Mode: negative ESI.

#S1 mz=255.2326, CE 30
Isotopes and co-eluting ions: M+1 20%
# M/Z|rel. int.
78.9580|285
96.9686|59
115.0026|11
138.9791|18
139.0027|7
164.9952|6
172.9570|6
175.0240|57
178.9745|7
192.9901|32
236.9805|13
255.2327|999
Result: C16H31O2-; most likely C16H32O2 as [M-H]-. No structure assigned. It comes off at 10.9 min.

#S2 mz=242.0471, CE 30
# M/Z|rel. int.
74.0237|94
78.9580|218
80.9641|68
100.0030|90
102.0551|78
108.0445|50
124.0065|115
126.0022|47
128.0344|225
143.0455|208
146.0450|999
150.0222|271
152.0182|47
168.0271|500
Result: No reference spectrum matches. No formula scored well. It comes off at 10.9 min.

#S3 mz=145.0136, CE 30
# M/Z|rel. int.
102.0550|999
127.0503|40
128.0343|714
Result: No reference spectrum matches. No formula scored well. The spectrum may be mixed. It comes off at 10.9 min.

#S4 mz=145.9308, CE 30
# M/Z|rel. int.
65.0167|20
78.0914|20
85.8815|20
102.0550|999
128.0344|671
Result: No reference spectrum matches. No formula scored well. The spectrum may be mixed. It comes off at 10.9 min.

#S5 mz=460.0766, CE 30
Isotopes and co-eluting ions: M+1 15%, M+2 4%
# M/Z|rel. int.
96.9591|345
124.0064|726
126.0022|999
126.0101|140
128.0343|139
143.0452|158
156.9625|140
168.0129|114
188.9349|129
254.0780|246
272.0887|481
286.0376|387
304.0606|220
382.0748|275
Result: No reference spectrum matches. No formula scored well. It comes off at 10.9 min.

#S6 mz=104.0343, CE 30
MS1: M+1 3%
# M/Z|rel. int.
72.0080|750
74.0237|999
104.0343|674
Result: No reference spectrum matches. No formula scored well. Precursor loses CH2O to 74.0237, CH4O to 72.0080. It comes off at 10.9 min.

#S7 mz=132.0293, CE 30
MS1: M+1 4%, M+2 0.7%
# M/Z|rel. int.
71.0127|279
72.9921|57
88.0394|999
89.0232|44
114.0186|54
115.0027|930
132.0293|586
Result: Tentatively Aspartic acid, NC(CC(=O)O)C(=O)O or a related isomer (C4H7NO4, [M-H]-). Estimated probability 0.59. It comes off at 10.9 min.
Fragment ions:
- 71.0127 C3H3O2-
- 72.9921 C2HO3-
- 88.0394 C3H6NO2-
- 89.0232 C3H5O3-
- 114.0186 C4H4NO3-
- 115.0027 C4H3O4-
- 132.0293 C4H6NO4- precursor
Chance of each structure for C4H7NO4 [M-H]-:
- 0.48 Aspartic acid, NC(CC(=O)O)C(=O)O
- 0.09 4-amino-2-hydroxy-4-oxobutanoic acid, NC(=O)CC(O)C(=O)O
- 0.43 something else

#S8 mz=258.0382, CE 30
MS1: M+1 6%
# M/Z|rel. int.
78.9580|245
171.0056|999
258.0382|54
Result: Tentatively glycero-3-phosphoserine, NC(COP(=O)(O)OCC(O)CO)C(=O)O (C6H14NO8P, [M-H]-). Likely class: Glycerophospholipids. Estimated probability 0.63. It comes off at 10.9 min.
Fragment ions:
- 78.9580 O3P-
- 171.0056 C3H8O6P-
- 258.0382 C6H13NO8P- precursor
Chance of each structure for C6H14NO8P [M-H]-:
- 0.63 glycero-3-phosphoserine, NC(COP(=O)(O)OCC(O)CO)C(=O)O
- 0.05 NC(COP(=O)(O)OC(CO)CO)C(=O)O
- 0.32 something else

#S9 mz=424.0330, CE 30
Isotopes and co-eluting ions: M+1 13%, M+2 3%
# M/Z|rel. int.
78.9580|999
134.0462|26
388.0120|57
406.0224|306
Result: C11H15N5O9PS-; most likely C11H16N5O9PS as [M-H]-. No structure assigned. Estimated probability 0.73. It comes off at 10.9 min.
Fragment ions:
- 78.9580 O3P-
Chance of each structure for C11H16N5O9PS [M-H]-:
- 0.21 Nc1ncnc2c1ncn2C1OC(COP(=O)(O)CS(=O)(=O)O)C(O)C1O
- 0.03 Nc1ncnc2c1ncn2C1OC(COS(=O)(=O)CP(=O)(O)O)C(O)C1O (in silico)
- 0.76 something else

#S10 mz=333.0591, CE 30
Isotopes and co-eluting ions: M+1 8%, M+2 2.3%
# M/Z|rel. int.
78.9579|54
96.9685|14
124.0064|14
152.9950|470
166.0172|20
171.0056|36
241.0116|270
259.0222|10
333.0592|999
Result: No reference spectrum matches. Formula candidates: C10H14N4O7P- 0.15. Precursor loses C6H12O6 to 152.9950. It comes off at 11.0 min.

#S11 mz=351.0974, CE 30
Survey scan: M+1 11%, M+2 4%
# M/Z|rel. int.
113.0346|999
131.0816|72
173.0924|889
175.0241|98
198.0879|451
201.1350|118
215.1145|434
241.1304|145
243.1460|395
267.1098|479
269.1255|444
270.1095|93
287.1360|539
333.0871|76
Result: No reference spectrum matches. No formula scored well. It comes off at 11.0 min.

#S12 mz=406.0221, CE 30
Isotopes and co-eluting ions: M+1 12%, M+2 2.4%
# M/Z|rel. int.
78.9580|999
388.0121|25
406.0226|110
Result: Best ion formula, uncertain: C11H13N5O8PS-. This ion alone may not settle the call. Estimated probability 0.72. It comes off at 11.0 min.
Fragment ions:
- 78.9580 O3P-
- 406.0226 C11H13N5O8PS- precursor

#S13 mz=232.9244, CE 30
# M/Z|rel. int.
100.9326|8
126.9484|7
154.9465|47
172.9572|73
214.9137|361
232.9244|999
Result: Reads as inorganic or metal-containing ion. Estimated probability 0.80. It comes off at 11.0 min.

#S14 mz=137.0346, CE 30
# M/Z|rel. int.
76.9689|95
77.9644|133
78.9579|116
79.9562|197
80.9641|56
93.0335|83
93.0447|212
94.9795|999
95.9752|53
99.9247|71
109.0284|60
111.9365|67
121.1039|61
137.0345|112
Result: Reads as inorganic or metal-containing ion. Estimated probability 0.80. The spectrum may be mixed. It comes off at 11.0 min.

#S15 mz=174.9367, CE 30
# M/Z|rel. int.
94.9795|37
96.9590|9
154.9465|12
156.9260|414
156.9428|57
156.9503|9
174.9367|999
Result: Reads as inorganic or metal-containing ion. Estimated probability 0.80. It comes off at 11.0 min.

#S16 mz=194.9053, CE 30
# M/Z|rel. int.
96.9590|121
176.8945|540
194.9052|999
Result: Reads as inorganic or metal-containing ion. This scan alone may not settle the call. Estimated probability 0.78. It comes off at 11.0 min.

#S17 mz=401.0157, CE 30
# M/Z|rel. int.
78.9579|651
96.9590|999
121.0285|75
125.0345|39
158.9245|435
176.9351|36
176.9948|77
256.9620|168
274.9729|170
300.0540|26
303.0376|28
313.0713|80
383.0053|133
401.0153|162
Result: Tentatively TDP, Cc1cn(C2CC(O)C(COP(=O)(O)OP(=O)(O)O)O2)c(=O)[nH]c1=O (C10H16N2O11P2, [M-H]-). Much of the strong signal is not assigned to this ion. The spectrum may be mixed. It comes off at 11.1 min.

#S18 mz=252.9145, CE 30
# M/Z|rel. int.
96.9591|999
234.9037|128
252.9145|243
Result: Reads as inorganic or metal-containing ion. Estimated probability 0.80. It comes off at 11.1 min.

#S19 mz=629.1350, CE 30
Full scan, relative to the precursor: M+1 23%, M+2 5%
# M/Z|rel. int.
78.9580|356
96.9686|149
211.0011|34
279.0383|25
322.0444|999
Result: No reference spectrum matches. Formula candidates: C20H30N4O17P- 0.58. If right, neutral C20H31N4O17P, [M-H]-. Assuming C20H30N4O17P-: fragments: 96.9686 H2O4P-, 78.9580 O3P-. It comes off at 11.1 min.

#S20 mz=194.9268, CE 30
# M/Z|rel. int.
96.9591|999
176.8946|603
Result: Reads as inorganic or metal-containing ion. Estimated probability 0.80. The spectrum may be mixed. It comes off at 11.1 min.

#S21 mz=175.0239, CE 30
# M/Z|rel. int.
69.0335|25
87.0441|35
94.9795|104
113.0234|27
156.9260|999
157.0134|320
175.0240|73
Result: Composition C6H7O6-; not identified further. The spectrum may be mixed. It comes off at 11.1 min.

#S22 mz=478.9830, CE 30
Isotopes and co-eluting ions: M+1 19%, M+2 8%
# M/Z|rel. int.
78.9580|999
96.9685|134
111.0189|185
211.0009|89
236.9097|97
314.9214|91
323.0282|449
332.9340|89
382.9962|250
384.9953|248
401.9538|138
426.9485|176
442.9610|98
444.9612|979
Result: Reads as inorganic or metal-containing ion. Estimated probability 0.80. It comes off at 11.1 min.

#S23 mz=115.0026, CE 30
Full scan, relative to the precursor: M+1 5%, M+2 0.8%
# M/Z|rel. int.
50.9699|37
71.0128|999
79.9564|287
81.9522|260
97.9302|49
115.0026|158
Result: C4H3O4-; most likely C4H4O4 as [M-H]-. No structure assigned. Estimated probability 0.86. It comes off at 11.1 min.
Fragment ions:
- 71.0128 C3H3O2-
- 115.0026 C4H3O4- precursor
Chance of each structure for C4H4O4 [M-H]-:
- 0.31 Fumaric acid, O=C(O)C=CC(=O)O
- 0.04 2-methyl-3-oxooxirane-2-carboxylic acid, CC1(C(=O)O)OC1=O
- 0.04 3-hydroxy-4-oxobut-2-enoic acid, O=CC(O)=CC(=O)O
- 0.61 something else

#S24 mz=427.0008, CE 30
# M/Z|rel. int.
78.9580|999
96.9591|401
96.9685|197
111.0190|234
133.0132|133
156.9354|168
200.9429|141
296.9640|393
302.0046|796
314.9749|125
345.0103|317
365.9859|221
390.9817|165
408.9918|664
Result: Reads as inorganic or metal-containing ion. Estimated probability 0.80. It comes off at 11.1 min.

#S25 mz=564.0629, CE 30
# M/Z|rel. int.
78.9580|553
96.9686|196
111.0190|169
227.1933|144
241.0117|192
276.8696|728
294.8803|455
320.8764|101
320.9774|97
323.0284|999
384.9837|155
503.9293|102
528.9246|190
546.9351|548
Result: Tentatively NC1C(CO)OC(OP(=O)(O)OP(=O)(O)OCC2OC(n3ccc(=O)[nH]c3=O)C(O)C2O)C(O)C1O or a related isomer (C15H25N3O16P2, [M-H]-). Much of the strong signal is not assigned to this ion. It comes off at 11.2 min.

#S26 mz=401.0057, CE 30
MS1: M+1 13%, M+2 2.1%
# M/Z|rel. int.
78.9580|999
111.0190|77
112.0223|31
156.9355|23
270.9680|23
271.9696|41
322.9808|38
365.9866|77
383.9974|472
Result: Reads as inorganic or metal-containing ion. Estimated probability 0.80. It comes off at 11.2 min.

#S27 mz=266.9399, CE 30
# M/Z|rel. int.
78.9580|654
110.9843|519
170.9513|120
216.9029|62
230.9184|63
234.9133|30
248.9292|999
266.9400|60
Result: Reads as inorganic or metal-containing ion. Estimated probability 0.80. It comes off at 11.2 min.

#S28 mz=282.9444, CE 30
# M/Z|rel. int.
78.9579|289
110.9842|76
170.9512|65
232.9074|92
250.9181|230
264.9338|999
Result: Reads as inorganic or metal-containing ion. Estimated probability 0.80. It comes off at 11.2 min.

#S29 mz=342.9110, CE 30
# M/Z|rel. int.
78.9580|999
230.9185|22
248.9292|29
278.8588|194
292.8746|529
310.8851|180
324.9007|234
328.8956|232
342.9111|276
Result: Reads as inorganic or metal-containing ion. Estimated probability 0.80. It comes off at 11.2 min.

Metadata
Organism: Mus musculus
Instrument: Thermo Q Exactive HF-X Orbitrap
Run details: treatment: fed (control); material: Liver; extract: acetonitrile/methanol/water 4/4/2; method: HILIC negative mode; genotype: wild type
Project: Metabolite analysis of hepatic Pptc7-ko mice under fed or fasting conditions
